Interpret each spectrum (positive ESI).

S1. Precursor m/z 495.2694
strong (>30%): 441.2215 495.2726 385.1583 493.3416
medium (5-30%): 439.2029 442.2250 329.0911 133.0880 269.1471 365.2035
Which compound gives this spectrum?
C30H40O4P+; most likely C30H39O4P as [M+H]+. No structure assigned. This scan alone may not settle the call. (p = 0.76). RT 485 s.
Assigned peaks: m/z 495.2726 C30H40O4P+ (precursor); m/z 441.2215 C26H34O4P+ (loss of C4H6); m/z 439.2029 C26H32O4P+ (loss of C4H8); m/z 385.1583 C22H26O4P+; m/z 329.0911 C18H18O4P+
Candidates for C30H39O4P [M+H]+, with the chance of each: tris(4-tert-butylphenyl) phosphate, CC(C)(C)c1ccc(OP(=O)(Oc2ccc(C(C)(C)C)cc2)Oc2ccc(C(C)(C)C)cc2)cc1: 0.33; tris[4-(2-methylpropyl)phenyl] phosphate, CC(C)Cc1ccc(OP(=O)(Oc2ccc(CC(C)C)cc2)Oc2ccc(CC(C)C)cc2)cc1: 0.10; something else: 0.57

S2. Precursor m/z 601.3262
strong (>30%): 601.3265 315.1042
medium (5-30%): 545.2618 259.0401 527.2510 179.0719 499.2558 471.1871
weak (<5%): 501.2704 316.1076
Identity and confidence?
Precursor loses C4H8 to 545.2618. Candidate ion formulas, none certain: C30H49O12+, score 0.24. RT 494 s.

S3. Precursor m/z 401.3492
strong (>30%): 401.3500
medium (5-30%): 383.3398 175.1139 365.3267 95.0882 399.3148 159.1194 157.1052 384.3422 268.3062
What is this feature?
Precursor loses H2O to 383.3398, 2 H2O to 365.3267. RT 536 s.

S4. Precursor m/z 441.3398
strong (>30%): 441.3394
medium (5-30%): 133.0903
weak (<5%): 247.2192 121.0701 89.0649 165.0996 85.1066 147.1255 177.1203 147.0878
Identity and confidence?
Tentative composition C24H45N2O5+. This scan alone may not settle the call. RT 433 s.

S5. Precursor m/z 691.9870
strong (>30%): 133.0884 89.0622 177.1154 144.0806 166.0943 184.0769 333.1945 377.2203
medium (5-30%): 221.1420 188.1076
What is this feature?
No annotation. RT 502 s.

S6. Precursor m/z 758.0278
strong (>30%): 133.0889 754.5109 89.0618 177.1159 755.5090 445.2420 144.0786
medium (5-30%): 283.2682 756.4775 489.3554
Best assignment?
By mass alone: 89.0618 C4H9O2+. RT 499 s.

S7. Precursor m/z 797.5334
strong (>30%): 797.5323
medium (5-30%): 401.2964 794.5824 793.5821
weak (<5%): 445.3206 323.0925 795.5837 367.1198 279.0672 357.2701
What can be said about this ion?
Unassigned. RT 519 s.

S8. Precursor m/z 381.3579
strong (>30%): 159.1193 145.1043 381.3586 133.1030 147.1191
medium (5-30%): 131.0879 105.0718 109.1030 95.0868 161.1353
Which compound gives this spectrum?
By mass alone: 109.1030 C8H13+, 95.0868 C7H11+. RT 539 s.

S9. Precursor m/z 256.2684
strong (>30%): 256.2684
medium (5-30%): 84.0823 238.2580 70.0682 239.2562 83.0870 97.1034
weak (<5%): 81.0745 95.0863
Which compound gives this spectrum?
Precursor loses H2O to 238.2580. By mass alone: 97.1034 C7H13+. RT 525 s.

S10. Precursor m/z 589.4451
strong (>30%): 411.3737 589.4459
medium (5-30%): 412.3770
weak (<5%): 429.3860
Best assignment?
Candidate ion formulas, none certain: C31H61N2O8+, score 0.10. RT 478 s.

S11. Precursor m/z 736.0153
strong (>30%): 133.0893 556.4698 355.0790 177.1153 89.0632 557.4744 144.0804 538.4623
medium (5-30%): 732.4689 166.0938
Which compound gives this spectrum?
Not annotated. RT 501 s.

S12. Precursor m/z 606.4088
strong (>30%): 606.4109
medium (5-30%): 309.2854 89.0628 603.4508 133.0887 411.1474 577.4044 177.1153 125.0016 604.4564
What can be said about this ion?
No annotation. RT 509 s.

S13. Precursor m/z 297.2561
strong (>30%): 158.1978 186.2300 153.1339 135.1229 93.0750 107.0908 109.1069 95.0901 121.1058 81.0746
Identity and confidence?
Not annotated. RT 429 s.

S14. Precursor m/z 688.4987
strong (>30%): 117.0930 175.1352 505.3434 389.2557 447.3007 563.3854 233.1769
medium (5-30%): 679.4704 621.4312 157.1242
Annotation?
Tentative composition C37H70NO10+. This ion alone may not settle the call. (p = 0.58). RT 541 s.
Assigned peaks: m/z 621.4312 C36H61O8+ (loss of CH9NO2); m/z 563.3854 C29H55O10+; m/z 505.3434 C26H49O9+; m/z 447.3007 C23H43O8+; m/z 389.2557 C20H37O7+; m/z 233.1769 C12H25O4+; m/z 175.1352 C9H19O3+; m/z 157.1242 C9H17O2+; m/z 117.0930 C6H13O2+

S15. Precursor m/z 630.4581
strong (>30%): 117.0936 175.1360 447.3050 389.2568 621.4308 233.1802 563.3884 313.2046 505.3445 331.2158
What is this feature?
Tentative composition C32H65NNaO9+. This ion alone may not settle the call. RT 517 s.

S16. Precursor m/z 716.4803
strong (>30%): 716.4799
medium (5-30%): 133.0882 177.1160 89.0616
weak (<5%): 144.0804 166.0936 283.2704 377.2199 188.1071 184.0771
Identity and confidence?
By mass alone: 89.0616 C4H9O2+. RT 500 s.

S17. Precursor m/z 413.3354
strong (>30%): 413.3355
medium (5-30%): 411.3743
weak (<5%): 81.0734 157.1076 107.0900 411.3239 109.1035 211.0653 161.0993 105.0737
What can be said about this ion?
By mass alone: 109.1035 C8H13+. RT 479 s.

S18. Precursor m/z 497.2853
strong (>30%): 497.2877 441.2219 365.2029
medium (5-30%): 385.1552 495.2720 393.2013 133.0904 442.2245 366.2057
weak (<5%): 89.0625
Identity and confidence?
Precursor loses C4H8 to 441.2219. RT 487 s.

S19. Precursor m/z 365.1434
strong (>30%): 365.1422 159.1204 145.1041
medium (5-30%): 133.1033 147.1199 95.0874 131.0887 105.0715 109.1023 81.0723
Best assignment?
By mass alone: 109.1023 C8H13+, 95.0874 C7H11+. Candidate ion formulas, none certain: C19H25O5S+, score 0.28. RT 526 s.

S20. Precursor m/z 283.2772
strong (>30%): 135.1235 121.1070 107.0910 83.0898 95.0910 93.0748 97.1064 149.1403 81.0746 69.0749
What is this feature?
Unknown. RT 430 s.

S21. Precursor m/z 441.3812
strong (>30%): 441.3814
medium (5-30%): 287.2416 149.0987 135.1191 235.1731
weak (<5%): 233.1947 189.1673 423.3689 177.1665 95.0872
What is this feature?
Precursor loses H2O to 423.3689. By mass alone: 135.1191 C10H15+, 95.0872 C7H11+. RT 536 s.

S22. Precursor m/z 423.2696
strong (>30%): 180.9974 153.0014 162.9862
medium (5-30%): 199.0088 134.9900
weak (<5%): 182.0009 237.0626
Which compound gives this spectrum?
Candidate ion formulas, none certain: C23H39N2O3S+, score 0.18. RT 450 s.

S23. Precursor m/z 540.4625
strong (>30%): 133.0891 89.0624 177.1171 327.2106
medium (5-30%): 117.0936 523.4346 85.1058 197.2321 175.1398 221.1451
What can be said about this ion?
Tentative composition C32H62NO5+. This scan alone may not settle the call. Some main peaks are unassigned, so the spectrum may be mixed. RT 473 s.

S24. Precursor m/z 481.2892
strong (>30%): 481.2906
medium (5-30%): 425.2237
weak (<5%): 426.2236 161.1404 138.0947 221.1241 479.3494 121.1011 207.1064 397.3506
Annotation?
Tentative composition C32H37N2O2+. This scan alone may not settle the call. (p = 0.70). RT 495 s.
Assigned peaks: m/z 481.2906 C32H37N2O2+ (precursor); m/z 425.2237 C28H29N2O2+ (loss of C4H8); m/z 121.1011 C9H13+
Candidates for C32H36N2O2 [M+H]+, with the chance of each: 4-[4-(4-butoxyanilino)phenyl]-N-(4-butoxyphenyl)aniline, CCCCOc1ccc(Nc2ccc(-c3ccc(Nc4ccc(OCCCC)cc4)cc3)cc2)cc1: 0.06; CCCCn1c2cc3c(=O)c4c(C)cc(C)cc4n(CCCC)c3cc2c(=O)c2c(C)cc(C)cc21: 0.05; 2,5,9-tributyl-12H-quinolino[2,3-b]acridine-7,14-dione, CCCCc1ccc2[nH]c3cc4c(=O)c5cc(CCCC)ccc5n(CCCC)c4cc3c(=O)c2c1: 0.03; something else: 0.86

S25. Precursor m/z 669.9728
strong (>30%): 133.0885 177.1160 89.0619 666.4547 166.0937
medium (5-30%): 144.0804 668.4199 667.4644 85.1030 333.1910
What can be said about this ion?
By mass alone: 89.0619 C4H9O2+, 85.1030 C6H13+. RT 504 s.

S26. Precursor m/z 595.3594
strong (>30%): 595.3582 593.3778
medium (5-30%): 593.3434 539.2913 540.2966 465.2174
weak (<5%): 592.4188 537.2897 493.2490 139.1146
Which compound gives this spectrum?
Precursor loses C4H8 to 539.2913. RT 530 s.

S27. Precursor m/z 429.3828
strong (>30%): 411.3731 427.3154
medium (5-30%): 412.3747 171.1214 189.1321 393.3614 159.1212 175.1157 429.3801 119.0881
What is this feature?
Precursor loses H2O to 411.3731, 2 H2O to 393.3614. RT 496 s.

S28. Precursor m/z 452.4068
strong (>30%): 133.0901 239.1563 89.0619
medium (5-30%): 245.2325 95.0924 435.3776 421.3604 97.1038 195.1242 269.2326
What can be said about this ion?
Precursor loses NH3 to 435.3776, CH5N to 421.3604. By mass alone: 89.0619 C4H9O2+. RT 476 s.

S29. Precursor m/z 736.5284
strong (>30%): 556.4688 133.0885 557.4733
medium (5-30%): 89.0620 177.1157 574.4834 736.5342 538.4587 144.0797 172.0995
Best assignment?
C38H74NO12+; most likely C38H73NO12 as [M+H]+. No structure assigned. This scan alone may not settle the call. (p = 0.74). RT 499 s.
Assigned peaks: m/z 574.4834 C36H64NO4+; m/z 556.4688 C36H62NO3+; m/z 538.4587 C36H60NO2+; m/z 172.0995 C8H14NO3+; m/z 144.0797 C10H10N+
Candidates for C38H73NO12 [M+H]+, with the chance of each: CCCCCCCCCCCCCCCCCCCCCCC(O)C(=O)NC(COC1OC(CO)C(O)C(O)C1O)C(O)C(O)CCCC(=O)O (in silico): 0.10; something else: 0.90

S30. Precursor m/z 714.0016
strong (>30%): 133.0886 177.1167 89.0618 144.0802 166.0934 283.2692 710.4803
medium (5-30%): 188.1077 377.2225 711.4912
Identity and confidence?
By mass alone: 89.0618 C4H9O2+. RT 500 s.

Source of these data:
Sample origin: Homo sapiens
Acquired on: maXis
Preparation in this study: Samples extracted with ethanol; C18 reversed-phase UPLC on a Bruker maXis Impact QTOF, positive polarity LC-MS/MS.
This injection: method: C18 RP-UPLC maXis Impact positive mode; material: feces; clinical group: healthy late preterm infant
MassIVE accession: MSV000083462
